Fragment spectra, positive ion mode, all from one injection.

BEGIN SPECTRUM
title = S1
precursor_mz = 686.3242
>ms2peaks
133.104 (72)
152.077 (51)
188.094 (60)
206.022 (63)
206.100 (52)
220.037 (228)
228.084 (43) <C8H15NNaO5+>
268.059 (33)
286.066 (62)
290.038 (122)
304.082 (33)
308.055 (35)
326.061 (227)
385.274 (999)
386.279 (212)
481.230 (69)
604.290 (41)
END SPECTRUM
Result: Likely formula C31H54NO12P ([M+Na]+, ion C31H54NNaO12P+). This ion alone may not settle the call. Estimated probability 0.84. RT = 367 s

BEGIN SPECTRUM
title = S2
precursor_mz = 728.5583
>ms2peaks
95.086 (44) <C7H11+>
103.080 (77)
136.133 (44)
146.981 (132)
165.057 (60)
177.114 (48)
184.075 (999)
199.096 (50) <C10H15O4+>
247.161 (55)
279.263 (66)
308.915 (47)
324.146 (45)
337.283 (57)
339.283 (220)
390.271 (105)
526.293 (50)
542.482 (81)
668.497 (55)
END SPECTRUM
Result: Ion formula probably C41H79NO7P+. This scan alone may not settle the call. Estimated probability 0.71. RT = 537 s

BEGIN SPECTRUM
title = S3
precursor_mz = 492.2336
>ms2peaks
85.016 (147)
105.004 (567)
113.010 (195) <C4H3NO3+•>
116.021 (173)
129.069 (196) <C10H9+>
130.035 (680)
131.018 (129)
144.013 (453) <CH6NO7+>
148.045 (999)
158.030 (95) <C2H8NO7+>
162.023 (93) <C5H8NO3S+>
196.042 (107) <C9H10NO2S+>
214.055 (84) <C5H12NO8+>
216.033 (613) <C8H10NO4S+>
233.057 (95) <C11H9N2O4+>
234.042 (298) <C8H12NO5S+>
260.166 (293)
417.208 (191) <C19H33N2O6S+ (loss of C2H5NO2)>
END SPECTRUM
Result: Likely formula C21H37N3O8S ([M+H]+, ion C21H38N3O8S+). Likely class: Carboxylic acids and derivatives. Estimated probability 0.96. RT = 293 s.
Chance of each structure for C21H37N3O8S [M+H]+: CCCCCCCCOC(=O)CCSCC(NC(=O)CCC(N)C(=O)O)C(=O)NCC(=O)O (in silico) 11%; CCCCC(CC)COC(=O)CCSCC(NC(=O)CCC(N)C(=O)O)C(=O)NCC(=O)O (in silico) 6%; none of these 83%

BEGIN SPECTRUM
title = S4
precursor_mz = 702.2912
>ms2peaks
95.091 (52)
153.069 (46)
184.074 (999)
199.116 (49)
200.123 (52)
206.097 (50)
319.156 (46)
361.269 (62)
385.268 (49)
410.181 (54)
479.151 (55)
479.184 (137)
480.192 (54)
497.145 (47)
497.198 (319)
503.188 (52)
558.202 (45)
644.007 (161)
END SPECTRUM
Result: Unknown. RT = 375 s

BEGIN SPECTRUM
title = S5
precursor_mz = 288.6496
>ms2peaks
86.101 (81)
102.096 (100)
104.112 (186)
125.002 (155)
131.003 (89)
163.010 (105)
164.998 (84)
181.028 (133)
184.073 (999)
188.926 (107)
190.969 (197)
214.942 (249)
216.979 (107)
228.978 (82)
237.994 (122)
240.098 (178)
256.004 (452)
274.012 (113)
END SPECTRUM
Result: No annotation. RT = 383 s

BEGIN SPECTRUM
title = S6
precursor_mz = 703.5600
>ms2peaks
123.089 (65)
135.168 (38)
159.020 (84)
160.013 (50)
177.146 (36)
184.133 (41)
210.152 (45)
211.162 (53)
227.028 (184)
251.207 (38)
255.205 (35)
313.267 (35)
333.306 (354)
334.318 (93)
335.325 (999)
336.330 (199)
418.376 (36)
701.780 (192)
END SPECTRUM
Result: Ion formula probably C45H76NaO4+. This scan alone may not settle the call. Much of the strong signal is not assigned to this ion. RT = 684 s

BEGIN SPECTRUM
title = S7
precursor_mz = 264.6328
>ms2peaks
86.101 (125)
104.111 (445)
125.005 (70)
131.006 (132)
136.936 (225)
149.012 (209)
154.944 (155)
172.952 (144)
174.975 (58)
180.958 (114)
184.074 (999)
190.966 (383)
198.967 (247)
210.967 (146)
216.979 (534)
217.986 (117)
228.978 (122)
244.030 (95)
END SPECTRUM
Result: Reads as inorganic or metal-containing ion. This scan alone may not settle the call. Estimated probability 0.77. RT = 394 s

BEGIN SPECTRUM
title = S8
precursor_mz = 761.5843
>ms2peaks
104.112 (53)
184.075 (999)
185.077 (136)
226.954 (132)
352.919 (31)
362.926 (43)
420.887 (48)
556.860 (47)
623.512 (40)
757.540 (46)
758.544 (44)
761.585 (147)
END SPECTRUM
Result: Likely formula C42H82NO8P ([M+H]+, ion C42H83NO8P+). The selected precursor is its M+1 isotope peak. Estimated probability 0.73. RT = 795 s

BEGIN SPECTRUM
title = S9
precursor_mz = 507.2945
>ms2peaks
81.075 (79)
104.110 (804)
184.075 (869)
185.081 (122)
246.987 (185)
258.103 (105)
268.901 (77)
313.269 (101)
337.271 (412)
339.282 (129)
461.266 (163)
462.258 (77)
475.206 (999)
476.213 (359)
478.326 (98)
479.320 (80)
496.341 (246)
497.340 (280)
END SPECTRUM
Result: No annotation. RT = 401 s

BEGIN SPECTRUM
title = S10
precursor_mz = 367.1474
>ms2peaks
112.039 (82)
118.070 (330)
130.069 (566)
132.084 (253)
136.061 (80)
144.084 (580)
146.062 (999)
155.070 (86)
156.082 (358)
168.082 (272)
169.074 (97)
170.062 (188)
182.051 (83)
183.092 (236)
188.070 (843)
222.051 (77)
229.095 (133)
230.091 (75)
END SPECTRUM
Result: Composition C17H23N2O7+; not identified further. This scan alone may not settle the call. Much of the strong signal is not assigned to this ion. RT = 136 s

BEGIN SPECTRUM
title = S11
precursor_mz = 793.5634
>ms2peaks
100.088 (51)
109.108 (61)
117.098 (52)
133.091 (170)
164.012 (86)
184.074 (999)
191.128 (70) <C9H19O4+>
199.100 (87)
218.928 (53)
253.099 (57)
253.150 (52)
270.977 (61)
479.285 (54)
496.382 (52)
577.373 (54)
605.549 (130)
652.554 (67) <C39H74NO6+ (loss of C2H8NO4P)>
655.577 (78) <C40H80O4P+ (loss of CH2N2O6)>
END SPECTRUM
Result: A weak lead: PS 35:1, C41H78NO10P, [M+NH4]+. Estimated probability 0.56. RT = 560 s

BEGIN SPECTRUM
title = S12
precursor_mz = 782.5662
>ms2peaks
126.112 (58)
147.030 (200) <C5H7O5+>
164.125 (60)
165.106 (62)
179.123 (65)
184.133 (999) <C10H18NO2+>
185.131 (71)
186.050 (64)
210.147 (60)
211.162 (64)
232.174 (61)
247.173 (66)
249.230 (60)
373.332 (59) <C22H45O4+>
480.388 (66)
483.414 (65)
554.531 (66) <C38H68NO+>
599.692 (71)
END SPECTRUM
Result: Probably PC 36:4, C44H80NO8P, as [M+H]+. Estimated probability 0.70. RT = 685 s

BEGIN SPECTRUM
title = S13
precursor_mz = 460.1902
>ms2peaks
134.064 (89)
136.065 (186)
153.069 (95) <C12H9+>
155.027 (62)
163.061 (82)
165.082 (70)
166.077 (83)
167.118 (75) <C9H15N2O+>
177.077 (66)
180.088 (987)
192.088 (65)
194.104 (846) <C8H12N5O+ (piece *CC1CNc2nc(N)[nH]c(=O)c2N1C)>
226.157 (76)
259.047 (58) <C11H7N4O4+>
313.142 (999)
314.141 (222)
331.124 (104) <C10H17N7O6+•>
331.151 (125) <C15H19N6O3+ (loss of C5H7NO3)>
END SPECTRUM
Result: Likely 5-methyltetrahydrofolic acid, CN1c2c(nc(N)[nH]c2=O)NCC1CNc1ccc(C(=O)NC(CCC(=O)O)C(=O)O)cc1 (C20H25N7O6, [M+H]+). Estimated probability 0.89. RT = 155 s.
Chance of each structure for C20H25N7O6 [M+H]+: 5-methyltetrahydrofolic acid, CN1c2c(nc(N)[nH]c2=O)NCC1CNc1ccc(C(=O)NC(CCC(=O)O)C(=O)O)cc1 89%; none of these 11%

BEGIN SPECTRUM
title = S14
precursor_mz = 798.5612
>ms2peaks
95.086 (66) <C7H11+>
125.004 (71)
127.076 (55) <C7H11O2+>
129.087 (106)
133.084 (61)
146.127 (59)
146.987 (92)
147.100 (127)
164.010 (75) <C4H7NO4P+>
178.115 (63)
184.074 (999)
185.074 (84)
203.165 (69) <C11H23O3+>
333.193 (67)
339.303 (53) <C25H39+>
352.916 (70)
592.176 (54)
655.586 (61) <C40H79O6+ (loss of C4H2NO3P)>
END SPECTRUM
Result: Likely formula C44H80NO9P ([M+H]+, ion C44H81NO9P+). Estimated probability 0.80. RT = 559 s

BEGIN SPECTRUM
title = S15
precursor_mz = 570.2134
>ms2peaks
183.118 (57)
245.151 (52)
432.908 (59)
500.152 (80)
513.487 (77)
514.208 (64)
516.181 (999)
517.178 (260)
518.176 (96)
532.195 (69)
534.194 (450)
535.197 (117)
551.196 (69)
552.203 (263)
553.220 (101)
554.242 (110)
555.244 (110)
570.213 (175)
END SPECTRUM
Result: Mass differences fit 2 H2O to 534.194. RT = 281 s

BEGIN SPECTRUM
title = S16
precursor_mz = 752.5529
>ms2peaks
89.064 (64)
146.983 (107)
184.074 (999)
191.122 (50)
199.148 (53) <C15H19+>
216.927 (53)
219.167 (63)
263.195 (50)
303.088 (57)
327.228 (65) <C15H36O5P+>
361.275 (175) <C23H37O3+>
377.221 (49)
425.293 (54)
443.249 (57)
551.499 (83)
573.483 (174)
707.491 (53)
750.545 (65)
END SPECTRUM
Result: Ion formula probably C43H79NO7P+. RT = 542 s

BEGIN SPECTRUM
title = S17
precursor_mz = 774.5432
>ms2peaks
95.090 (48)
103.080 (58)
125.025 (55)
129.094 (64)
131.116 (51)
133.087 (159)
145.125 (53)
146.983 (144)
147.104 (106) <C10H13N+•>
159.137 (112) <C9H19O2+>
184.075 (999)
185.076 (57)
325.156 (53) <C17H26O4P+>
337.282 (51)
635.529 (53)
669.497 (52)
771.585 (76)
772.525 (87)
END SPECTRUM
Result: Ion formula probably C45H77NO7P+. RT = 562 s

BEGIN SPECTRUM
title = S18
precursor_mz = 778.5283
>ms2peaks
146.986 (377)
158.964 (105)
184.074 (999)
189.162 (52)
226.954 (181)
287.052 (56)
435.854 (52)
479.236 (69)
532.772 (53)
577.461 (56)
594.751 (63)
595.442 (66)
595.507 (59)
597.432 (73)
605.738 (59)
614.675 (58)
723.534 (55) <C42H76O7P+ (loss of C2HNO)>
778.530 (70)
END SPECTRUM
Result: Likely formula C44H76NO8P ([M+H]+, ion C44H77NO8P+). This scan alone may not settle the call. Estimated probability 0.86. RT = 801 s

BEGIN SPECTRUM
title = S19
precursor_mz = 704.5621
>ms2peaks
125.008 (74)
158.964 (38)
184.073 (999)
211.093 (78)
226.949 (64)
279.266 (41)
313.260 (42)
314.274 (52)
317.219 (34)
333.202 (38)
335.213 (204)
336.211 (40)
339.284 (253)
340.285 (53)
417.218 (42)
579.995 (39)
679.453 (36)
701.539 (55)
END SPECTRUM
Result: A weak lead: SM 33:2;O2, C38H75N2O6P, [M+NH4]+. This scan alone may not settle the call. Estimated probability 0.65. RT = 595 s

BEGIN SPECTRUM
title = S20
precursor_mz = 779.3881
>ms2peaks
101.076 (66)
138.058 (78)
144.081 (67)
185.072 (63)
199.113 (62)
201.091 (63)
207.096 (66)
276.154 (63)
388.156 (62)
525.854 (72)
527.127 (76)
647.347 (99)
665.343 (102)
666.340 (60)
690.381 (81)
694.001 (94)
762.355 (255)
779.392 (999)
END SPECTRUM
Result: Mass differences fit C5H8O4 to 647.347. Low-mass fragments fit 144.081 C10H10N+. RT = 220 s

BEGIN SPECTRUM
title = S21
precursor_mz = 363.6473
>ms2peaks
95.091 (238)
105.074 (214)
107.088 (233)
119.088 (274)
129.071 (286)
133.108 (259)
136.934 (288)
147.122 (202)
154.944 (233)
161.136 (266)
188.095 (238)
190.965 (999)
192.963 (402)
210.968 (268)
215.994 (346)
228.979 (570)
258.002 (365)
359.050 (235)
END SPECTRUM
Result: Low-mass fragments fit 129.071 C10H9+. RT = 372 s

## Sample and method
Source: Mus musculus
Instrument: maXis 4G
This injection: treatment: PLT bile acid gavage; extract: methanol-water (7:3); material: liver
Study: Bile acids gavage experiment
